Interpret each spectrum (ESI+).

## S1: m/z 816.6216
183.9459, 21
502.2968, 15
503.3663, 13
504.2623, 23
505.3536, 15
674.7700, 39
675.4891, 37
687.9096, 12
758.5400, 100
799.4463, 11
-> Best ion formula, uncertain: C44H87N3O8P+. This ion alone may not settle the call. tR 19.2 min.

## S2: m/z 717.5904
183.9773, 51
575.5586, 20
576.4404, 100 C31H63NO6P+
699.5045, 6
-> Best ion formula, uncertain: C40H82N2O6P+. Estimated probability 0.64. tR 19.3 min.

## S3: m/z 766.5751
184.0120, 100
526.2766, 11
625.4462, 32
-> Best ion formula, uncertain: C44H81NO7P+. A better scan would help confirm this. tR 19.6 min.

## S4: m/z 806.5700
146.9821, 47 C2H5NaO4P+
184.0737, 19
601.5197, 27
623.5020, 100
747.4940, 47 C41H73NaO8P+ loss of C3H9N
806.5684, 25 precursor
-> Likely the lipid PC 36:3 (C44H82NO8P, [M+Na]+). Estimated probability 0.84. tR 19.7 min.

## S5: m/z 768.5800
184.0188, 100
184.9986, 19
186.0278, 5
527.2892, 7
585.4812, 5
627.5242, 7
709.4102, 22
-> Best ion formula, uncertain: C44H81NO7P+. The selected precursor is its M+2 isotope peak. tR 19.8 min.

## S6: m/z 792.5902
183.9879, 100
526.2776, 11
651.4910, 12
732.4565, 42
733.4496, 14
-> Best ion formula, uncertain: C46H83NO7P+. tR 19.9 min.

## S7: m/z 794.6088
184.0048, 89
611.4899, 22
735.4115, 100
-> Best ion formula, uncertain: C46H85NO7P+. A better scan would help confirm this. Much of the strong signal is not assigned to this ion. tR 20.0 min.

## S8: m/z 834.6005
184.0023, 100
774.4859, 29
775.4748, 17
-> Best ion formula, uncertain: C48H85NO8P+. A better scan would help confirm this. Estimated probability 0.72. tR 20.0 min.

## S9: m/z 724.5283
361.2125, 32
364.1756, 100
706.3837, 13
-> Best ion formula, uncertain: C41H75NO7P+. A better scan would help confirm this. tR 20.0 min.

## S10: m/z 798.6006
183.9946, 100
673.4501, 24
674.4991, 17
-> Ion C45H85NO8P+, likely [M+H]+ of C45H84NO8P; structure open. Likely class: Glycerophospholipids. A better scan would help confirm this. Estimated probability 0.91. tR 20.1 min.

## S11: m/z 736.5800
184.0735, 100 C5H15NO4P+
185.0771, 25
186.0777, 10
-> A weak lead: PC O-32:0;O, C40H82NO8P, [M+H]+. Estimated probability 0.83. tR 20.2 min.

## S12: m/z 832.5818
146.9821, 36 C2H5NaO4P+
341.3056, 7 C21H41O3+
489.2382, 4 C25H39NaO6P+
627.5354, 16
649.5174, 100
773.5097, 17 C43H75NaO8P+ loss of C3H9N
832.5841, 5 precursor
-> A weak lead: PC 38:4, C46H84NO8P, [M+Na]+. Estimated probability 0.50. tR 20.7 min.

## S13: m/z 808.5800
146.9820, 55 C2H5NaO4P+
184.0736, 7
603.5353, 31
625.5168, 100
626.5220, 4
749.5098, 67 C41H75NaO8P+ loss of C3H9N
808.5840, 44 precursor
-> The ion is C44H84NNaO8P+. Likely class: Glycerophospholipids. Estimated probability 0.95. tR 20.8 min.

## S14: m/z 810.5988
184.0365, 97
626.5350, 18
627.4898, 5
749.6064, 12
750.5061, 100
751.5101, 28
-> Best ion formula, uncertain: C46H85NO8P+. tR 20.9 min.

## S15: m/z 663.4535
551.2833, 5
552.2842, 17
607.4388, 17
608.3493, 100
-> The ion is C42H64O4P+. A better scan would help confirm this. Much of the strong signal is not assigned to this ion. tR 21.1 min.

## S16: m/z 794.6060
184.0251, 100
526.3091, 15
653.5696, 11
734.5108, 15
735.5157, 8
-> Best ion formula, uncertain: C46H85NO7P+. A better scan would help confirm this. tR 21.5 min.

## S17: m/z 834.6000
146.9821, 39 C2H5NaO4P+
184.0737, 15
629.5513, 23
651.5328, 100
775.5255, 57 C43H77NaO8P+ loss of C3H9N
834.6003, 34 precursor
-> Best ion formula, uncertain: C46H86NNaO8P+. Estimated probability 0.59. tR 21.5 min.

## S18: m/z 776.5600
184.0232, 26
185.0383, 6
385.2502, 33 C21H38O4P+
392.2717, 100
651.5256, 10
652.5053, 12 C38H71NO5P+
758.5068, 15
-> Best ion formula, uncertain: C45H79NO7P+. A better scan would help confirm this. Estimated probability 0.78. tR 21.5 min.

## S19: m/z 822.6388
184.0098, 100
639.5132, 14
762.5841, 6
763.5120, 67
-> Best ion formula, uncertain: C48H89NO7P+. A better scan would help confirm this. Much of the strong signal is not assigned to this ion. tR 21.7 min.

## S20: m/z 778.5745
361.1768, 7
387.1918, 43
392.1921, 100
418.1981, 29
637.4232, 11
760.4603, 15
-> The ion is C45H81NO7P+. A better scan would help confirm this. tR 21.9 min.

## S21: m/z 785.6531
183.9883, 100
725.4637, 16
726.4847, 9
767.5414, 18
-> The ion is C45H90N2O6P+. A better scan would help confirm this. tR 21.9 min.

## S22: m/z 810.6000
146.9821, 82 C2H5NaO4P+
184.0737, 76
467.2542, 4 C23H41NaO6P+
605.5514, 38 C39H73O4+
606.5551, 8
627.5327, 100
628.5372, 21
751.5251, 75 C41H77NaO8P+ loss of C3H9N
752.5306, 17
810.5997, 51 precursor
-> Best ion formula, uncertain: C44H86NNaO8P+. A better scan would help confirm this. Estimated probability 0.90. tR 22.0 min.

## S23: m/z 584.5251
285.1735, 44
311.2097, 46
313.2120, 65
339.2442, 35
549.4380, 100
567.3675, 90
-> The ion is C35H70NO5+. A better scan would help confirm this. Much of the strong signal is not assigned to this ion. tR 22.0 min.

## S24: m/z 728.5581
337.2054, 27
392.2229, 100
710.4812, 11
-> Best ion formula, uncertain: C41H79NO7P+. tR 22.1 min.

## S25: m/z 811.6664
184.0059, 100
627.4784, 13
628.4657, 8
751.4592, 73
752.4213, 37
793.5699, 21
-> Best ion formula, uncertain: C47H92N2O6P+. A better scan would help confirm this. Much of the strong signal is not assigned to this ion. tR 22.1 min.

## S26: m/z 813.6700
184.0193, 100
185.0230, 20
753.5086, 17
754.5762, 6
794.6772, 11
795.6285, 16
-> A weak lead: SM 42:3;O2, C47H91N2O6P, [M+H]+. The selected precursor is its M+2 isotope peak. Estimated probability 0.50. tR 22.2 min.

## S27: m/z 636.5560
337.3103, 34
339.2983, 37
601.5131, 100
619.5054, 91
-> Best ion formula, uncertain: C39H74NO5+. tR 22.3 min.

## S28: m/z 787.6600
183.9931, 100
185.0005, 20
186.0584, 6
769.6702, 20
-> Best ion formula, uncertain: C45H90N2O6P+. The selected precursor is its M+2 isotope peak. Estimated probability 0.61. tR 22.4 min.

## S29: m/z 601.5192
95.0854, 20 C7H11+
109.1012, 15 C8H13+
121.1013, 10 C9H13+
123.1169, 9 C9H15+
135.1170, 10 C10H15+
263.2373, 13 C18H31O+
265.2528, 7 C18H33O+
527.4834, 9 C36H63O2+ loss of C3H6O2
545.4936, 13 C36H65O3+ loss of C3H4O
601.5195, 100 precursor
-> Best ion formula, uncertain: C39H69O4+. Estimated probability 0.85. tR 22.4 min.

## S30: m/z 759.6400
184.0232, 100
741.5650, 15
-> Best ion formula, uncertain: C43H88N2O6P+. A better scan would help confirm this. tR 22.4 min.

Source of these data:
Organism: Homo sapiens
Acquired on: LTQ Velos ETD
Study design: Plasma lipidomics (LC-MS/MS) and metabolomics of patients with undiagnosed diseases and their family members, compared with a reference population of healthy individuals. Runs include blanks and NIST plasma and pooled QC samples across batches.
Method: LC-MS/MS lipidomics, positive mode
Material: blood plasma
Clinical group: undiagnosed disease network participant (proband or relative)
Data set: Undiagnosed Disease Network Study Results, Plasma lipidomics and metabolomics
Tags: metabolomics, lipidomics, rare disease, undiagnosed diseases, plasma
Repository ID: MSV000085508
